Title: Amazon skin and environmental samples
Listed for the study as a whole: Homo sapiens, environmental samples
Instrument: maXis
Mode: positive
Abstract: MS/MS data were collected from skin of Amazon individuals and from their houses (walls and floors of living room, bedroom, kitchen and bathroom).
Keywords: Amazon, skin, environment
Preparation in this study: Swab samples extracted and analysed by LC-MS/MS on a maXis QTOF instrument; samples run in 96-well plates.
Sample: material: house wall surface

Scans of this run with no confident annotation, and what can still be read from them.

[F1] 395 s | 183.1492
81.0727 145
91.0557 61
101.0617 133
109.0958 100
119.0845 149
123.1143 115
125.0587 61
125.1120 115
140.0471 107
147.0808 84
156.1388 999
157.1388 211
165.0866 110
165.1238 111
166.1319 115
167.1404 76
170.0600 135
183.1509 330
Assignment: Tentative composition C10H19N2O+. A better scan would help confirm this.

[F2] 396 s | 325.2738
81.0691 175 C6H9+
95.0862 408 C7H11+
97.0982 148
109.1020 199 C8H13+
111.0836 214
119.0845 151 C9H11+
121.1008 308 C9H13+
125.1342 169
137.1284 181
151.1128 154 C10H15O+ (C10H22O2 lost)
161.1347 149
165.1658 194
245.2259 619 C18H29+ (C2H8O3 lost)
246.2263 210
263.2382 999 C18H31O+ (C2H6O2 lost)
264.2459 161
309.2452 164
325.2769 159 precursor
Assignment: Probably FA 18:2 ester of ethylene glycol, C20H36O3, as [M+H]+.

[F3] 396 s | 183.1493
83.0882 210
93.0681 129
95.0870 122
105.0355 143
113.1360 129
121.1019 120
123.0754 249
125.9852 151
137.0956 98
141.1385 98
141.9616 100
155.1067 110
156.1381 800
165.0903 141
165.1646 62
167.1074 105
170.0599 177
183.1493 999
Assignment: Tentative composition C10H19N2O+.

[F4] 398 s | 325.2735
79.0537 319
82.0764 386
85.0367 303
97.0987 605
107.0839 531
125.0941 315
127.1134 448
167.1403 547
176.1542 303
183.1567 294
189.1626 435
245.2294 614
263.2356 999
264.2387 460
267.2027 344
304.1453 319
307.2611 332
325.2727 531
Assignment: Tentative composition C20H37O3+. Some main peaks are unassigned, so the spectrum may be mixed.

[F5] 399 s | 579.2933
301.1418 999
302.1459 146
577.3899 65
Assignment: Tentative composition C32H44NaO8+.

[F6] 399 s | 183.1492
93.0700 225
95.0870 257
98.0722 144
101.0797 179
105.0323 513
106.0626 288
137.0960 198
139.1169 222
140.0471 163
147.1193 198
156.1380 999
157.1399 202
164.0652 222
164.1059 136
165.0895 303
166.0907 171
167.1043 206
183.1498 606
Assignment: Tentative composition C10H19N2O+. The call may need more than this one scan.

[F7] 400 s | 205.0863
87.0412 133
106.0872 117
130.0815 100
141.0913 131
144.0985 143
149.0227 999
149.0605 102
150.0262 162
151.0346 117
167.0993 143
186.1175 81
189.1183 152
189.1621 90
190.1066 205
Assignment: Tentative composition C12H13O3+.

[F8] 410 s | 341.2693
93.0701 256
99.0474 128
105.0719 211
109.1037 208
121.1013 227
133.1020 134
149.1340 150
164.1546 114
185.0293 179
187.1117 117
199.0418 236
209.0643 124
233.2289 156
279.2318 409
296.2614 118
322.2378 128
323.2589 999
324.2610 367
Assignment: Ion formula C20H37O4+; adduct and structure open.

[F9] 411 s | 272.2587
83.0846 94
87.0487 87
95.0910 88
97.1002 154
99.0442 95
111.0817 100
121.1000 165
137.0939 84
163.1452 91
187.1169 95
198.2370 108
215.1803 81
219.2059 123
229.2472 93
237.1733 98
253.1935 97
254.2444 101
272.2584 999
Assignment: Ion formula C16H34NO2+; adduct and structure open.

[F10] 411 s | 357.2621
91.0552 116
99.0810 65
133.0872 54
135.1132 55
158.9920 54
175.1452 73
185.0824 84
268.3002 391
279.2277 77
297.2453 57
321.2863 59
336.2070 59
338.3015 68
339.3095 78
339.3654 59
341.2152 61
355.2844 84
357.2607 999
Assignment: Neutral losses: HCl to 321.2863. Small ions: 99.0810 C6H11O+, 91.0552 C7H7+.

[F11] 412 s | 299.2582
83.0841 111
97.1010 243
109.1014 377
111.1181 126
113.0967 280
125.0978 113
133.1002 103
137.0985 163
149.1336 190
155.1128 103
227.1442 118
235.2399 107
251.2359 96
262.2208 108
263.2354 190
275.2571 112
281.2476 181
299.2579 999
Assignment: Likely formula C18H34O3 ([M+H]+, ion C18H35O3+).

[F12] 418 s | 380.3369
89.0599 192
109.1033 82
133.0869 361
134.1074 67
151.0972 108 C6H15O4+
171.1194 71
177.1134 194
185.0278 81
195.1224 191 C8H19O5+ (C12H27N lost)
196.1264 105
205.1740 69
227.0603 69
291.1539 85
319.2846 77 C18H39O4+ (C2H7NO lost)
341.2110 76
363.3112 999 C20H43O5+ (NH3 lost)
364.3153 329
365.3192 142
Assignment: Likely 3,6,9,12-Tetraoxatetracosan-1-ol, CCCCCCCCCCCCOCCOCCOCCOCCO or a close isomer (C20H42O5, [M+NH4]+).
Ranked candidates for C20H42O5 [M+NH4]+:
  3,6,9,12-Tetraoxatetracosan-1-ol, CCCCCCCCCCCCOCCOCCOCCOCCO 0.83
  other 0.17

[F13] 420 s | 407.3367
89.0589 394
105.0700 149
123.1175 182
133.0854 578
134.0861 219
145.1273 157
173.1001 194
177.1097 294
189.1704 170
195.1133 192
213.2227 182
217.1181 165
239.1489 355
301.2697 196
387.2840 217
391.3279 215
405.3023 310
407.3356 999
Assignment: [M+H]+ of C22H46O6; a weak lead is Laureth-5, CCCCCCCCCCCCOCCOCCOCCOCCOCCO or something close to it. Some main peaks are unassigned, so the spectrum may be mixed.

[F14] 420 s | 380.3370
85.0661 75
89.0607 280
100.0789 68
107.0694 78 C4H11O3+
133.0864 181
169.1048 74
185.0270 95
195.1221 292 C8H19O5+ (C12H27N lost)
199.0527 85
229.2117 123
281.2396 66
319.2760 113
320.2929 77
336.2230 70
359.2259 124
361.2719 92
363.3108 999 C20H43O5+ (NH3 lost)
364.3162 420
Assignment: Likely 3,6,9,12-Tetraoxatetracosan-1-ol, CCCCCCCCCCCCOCCOCCOCCOCCO or a close isomer (C20H42O5, [M+NH4]+).
Ranked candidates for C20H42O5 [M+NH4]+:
  3,6,9,12-Tetraoxatetracosan-1-ol, CCCCCCCCCCCCOCCOCCOCCOCCO 0.82
  other 0.18

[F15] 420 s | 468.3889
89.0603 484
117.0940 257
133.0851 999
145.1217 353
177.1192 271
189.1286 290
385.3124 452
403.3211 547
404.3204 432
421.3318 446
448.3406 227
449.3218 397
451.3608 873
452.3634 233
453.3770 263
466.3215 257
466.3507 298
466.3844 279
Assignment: Neutral losses: NH3 to 451.3608. Small ions: 89.0603 C4H9O2+.

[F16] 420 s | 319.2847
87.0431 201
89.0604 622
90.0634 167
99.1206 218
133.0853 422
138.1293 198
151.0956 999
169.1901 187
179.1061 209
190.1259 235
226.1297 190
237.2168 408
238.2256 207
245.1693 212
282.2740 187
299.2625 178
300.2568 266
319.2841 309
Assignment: Likely formula C18H38O4 ([M+H]+, ion C18H39O4+). Some main peaks are unassigned, so the spectrum may be mixed.

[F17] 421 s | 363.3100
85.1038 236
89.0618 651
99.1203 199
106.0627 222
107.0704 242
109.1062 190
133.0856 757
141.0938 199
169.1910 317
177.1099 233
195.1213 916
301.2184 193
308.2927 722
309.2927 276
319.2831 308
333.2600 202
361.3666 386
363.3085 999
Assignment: Ion formula C20H43O5+; adduct and structure open.

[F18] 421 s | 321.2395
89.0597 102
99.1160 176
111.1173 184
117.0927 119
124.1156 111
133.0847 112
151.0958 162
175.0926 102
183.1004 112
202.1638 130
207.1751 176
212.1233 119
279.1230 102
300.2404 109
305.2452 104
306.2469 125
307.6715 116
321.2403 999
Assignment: Tentative composition C18H34NaO3+. This ion alone may not settle the call.

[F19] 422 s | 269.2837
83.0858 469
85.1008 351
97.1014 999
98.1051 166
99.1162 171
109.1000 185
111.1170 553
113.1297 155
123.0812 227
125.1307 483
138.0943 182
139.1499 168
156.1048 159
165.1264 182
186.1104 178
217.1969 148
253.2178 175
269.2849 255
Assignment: Tentative composition C18H37O+.

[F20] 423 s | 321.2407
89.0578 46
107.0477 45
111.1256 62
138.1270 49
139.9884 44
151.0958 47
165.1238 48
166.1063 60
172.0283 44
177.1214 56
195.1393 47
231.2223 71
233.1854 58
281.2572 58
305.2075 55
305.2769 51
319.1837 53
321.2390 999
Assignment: Ion formula C18H34NaO3+; adduct and structure open. This ion alone may not settle the call.

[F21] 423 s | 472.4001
95.0851 69 C7H11+
172.1337 73 C9H18NO2+
175.1294 75
191.1762 60
203.1783 76 C15H23+
209.1877 87
290.2824 179
378.3726 79 C25H48NO+ (C2H6O4 lost)
390.3762 109
391.3735 76
436.3749 131
454.3887 999 C27H52NO4+ (H2O lost)
455.3305 90
455.3927 327
456.3942 57
469.3349 73
470.3419 112
472.4004 62 precursor
Assignment: Tentative composition C27H54NO5+. A better scan would help confirm this.

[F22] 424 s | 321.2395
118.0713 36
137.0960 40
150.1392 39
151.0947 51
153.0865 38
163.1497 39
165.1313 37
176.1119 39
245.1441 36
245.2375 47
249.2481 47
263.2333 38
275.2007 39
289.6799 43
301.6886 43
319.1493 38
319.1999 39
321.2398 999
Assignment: Ion formula C18H34NaO3+; adduct and structure open. This ion alone may not settle the call.

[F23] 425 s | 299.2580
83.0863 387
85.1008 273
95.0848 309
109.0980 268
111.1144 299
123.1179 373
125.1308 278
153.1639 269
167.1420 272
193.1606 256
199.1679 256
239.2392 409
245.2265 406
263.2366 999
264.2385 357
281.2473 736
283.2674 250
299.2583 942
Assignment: Ion formula C18H35O3+; adduct and structure open.

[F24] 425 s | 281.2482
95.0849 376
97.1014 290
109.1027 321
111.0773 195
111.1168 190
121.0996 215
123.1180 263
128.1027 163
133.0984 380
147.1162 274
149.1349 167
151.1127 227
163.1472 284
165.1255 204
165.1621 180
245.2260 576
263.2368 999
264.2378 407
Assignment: Ion formula C18H33O2+; adduct and structure open.

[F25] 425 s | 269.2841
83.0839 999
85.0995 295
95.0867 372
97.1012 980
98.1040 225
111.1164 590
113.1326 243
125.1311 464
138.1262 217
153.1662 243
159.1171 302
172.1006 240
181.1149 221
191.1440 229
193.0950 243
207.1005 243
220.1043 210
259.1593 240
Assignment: Ion formula C18H37O+; adduct and structure open. Some main peaks are unassigned, so the spectrum may be mixed.
